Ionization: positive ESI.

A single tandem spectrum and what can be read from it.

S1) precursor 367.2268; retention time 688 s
79.0542 / 37 <C6H7+>, 83.0491 / 59 <C5H7O+>, 91.0542 / 39 <C7H7+>, 93.0699 / 67 <C7H9+>, 97.0648 / 279 <C6H9O+>, 105.0699 / 66 <C8H9+>, 107.0855 / 50 <C8H11+>, 119.0855 / 47 <C9H11+>, 123.0804 / 36 <C8H11O+>, 131.0855 / 70 <C10H11+>, 143.0855 / 57 <C11H11+>, 145.1011 / 39 <C11H13+>, 149.0961 / 38 <C10H13O+>, 157.1012 / 44 <C12H13+>, 159.1168 / 37 <C12H15+>, 171.1168 / 57 <C13H15+>, 197.1325 / 37 <C15H17+>, 367.2269 / 1000 <precursor>
Call: Tentatively Drospirenone, CC12CCC(=O)C=C1C1CC1C1C2CCC2(C)C1C1CC1C21CCC(=O)O1 (C24H30O3, [M+H]+). Class: Steroids and steroid derivatives. Confidence 0.59.
Structure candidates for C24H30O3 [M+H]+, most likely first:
Drospirenone, CC12CCC(=O)C=C1C1CC1C1C2CCC2(C)C1C1CC1C21CCC(=O)O1 (0.59)
CC1=CC2C(CCC3(C)C2C2CC2C32CCC(=O)O2)C2(C)CCC(=O)C=C12 (0.06)
CC1CC2=CC(=O)CCC2(C)C2CCC3(C)C(C4=CC4C34CCC(=O)O4)C12 (0.06)
CC12C(=CC(=O)C3CC31)C1CC1C1C2CCC2(C)C1CCC21CCC(=O)O1 (0.05)
CC12CCC(=O)C=C1C1CC1C1C2CCC2(C)C(=CCC(=O)O)C3CC3C12 (0.03)
none of these (0.21)
